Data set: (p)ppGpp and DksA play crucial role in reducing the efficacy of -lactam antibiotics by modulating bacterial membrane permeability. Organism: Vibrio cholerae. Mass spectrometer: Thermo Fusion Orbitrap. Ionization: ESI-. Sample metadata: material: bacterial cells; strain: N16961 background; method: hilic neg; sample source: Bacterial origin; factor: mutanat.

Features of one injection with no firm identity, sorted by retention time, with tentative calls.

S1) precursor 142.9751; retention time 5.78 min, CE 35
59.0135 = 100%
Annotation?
Ion formula probably C2H4ClO5-. This ion alone may not settle the call. The spectrum may be mixed.

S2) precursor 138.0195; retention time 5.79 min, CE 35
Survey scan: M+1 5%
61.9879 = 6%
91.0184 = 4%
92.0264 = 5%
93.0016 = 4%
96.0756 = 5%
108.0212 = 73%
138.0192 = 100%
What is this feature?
C6H4NO3-; most likely C6H5NO3 as [M-H]-. No structure assigned.

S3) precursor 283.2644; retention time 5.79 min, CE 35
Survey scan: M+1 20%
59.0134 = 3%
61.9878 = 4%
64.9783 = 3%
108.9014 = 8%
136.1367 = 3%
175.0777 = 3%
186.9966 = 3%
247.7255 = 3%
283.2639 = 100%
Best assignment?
Ion formula probably C18H35O2-.

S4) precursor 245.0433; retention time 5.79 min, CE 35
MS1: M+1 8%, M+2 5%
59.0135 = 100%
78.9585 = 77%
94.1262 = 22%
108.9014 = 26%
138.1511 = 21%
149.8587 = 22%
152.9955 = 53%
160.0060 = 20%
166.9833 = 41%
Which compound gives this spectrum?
C6H14O8P-; most likely C6H15O8P as [M-H]-. No structure assigned. A better scan would help confirm this.
Chance of each structure for C6H15O8P [M-H]-: 45% glycero-3-phospho-(1'-glycerol), O=P(O)(OCC(O)CO)OCC(O)CO; 6% bis(1,3-dihydroxypropan-2-yl) hydrogen phosphate, O=P(O)(OC(CO)CO)OC(CO)CO; 49% not listed
Peak formulas, by exact mass: m/z 59.0135 C2H3O2-; m/z 78.9585 O3P-; m/z 152.9955 C3H6O5P- loss of C3H8O3

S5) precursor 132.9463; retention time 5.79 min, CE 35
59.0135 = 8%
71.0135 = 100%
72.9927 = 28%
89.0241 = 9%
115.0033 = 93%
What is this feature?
No confident match or formula. The spectrum may be mixed.

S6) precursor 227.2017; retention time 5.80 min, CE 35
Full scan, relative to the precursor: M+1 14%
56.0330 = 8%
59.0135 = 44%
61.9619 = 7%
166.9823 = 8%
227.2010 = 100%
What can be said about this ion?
C14H27O2-; most likely C14H28O2 as [M-H]-. No structure assigned.
Chance of each structure for C14H28O2 [M-H]-: 25% Dodecyl acetate, CCCCCCCCCCCCOC(C)=O; 75% not listed
Peak formulas, by exact mass: m/z 59.0135 C2H3O2-; m/z 227.2010 C14H27O2- precursor

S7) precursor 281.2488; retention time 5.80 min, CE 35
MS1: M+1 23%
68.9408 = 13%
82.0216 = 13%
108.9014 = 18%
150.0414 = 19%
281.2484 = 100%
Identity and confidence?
Ion formula probably C18H33O2-. A better scan would help confirm this.

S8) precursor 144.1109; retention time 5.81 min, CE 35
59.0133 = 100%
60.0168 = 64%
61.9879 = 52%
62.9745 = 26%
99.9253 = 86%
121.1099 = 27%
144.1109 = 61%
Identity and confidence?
Ion formula probably C8H15O2-. The selected precursor is its M+1 isotope peak. The spectrum may be mixed.
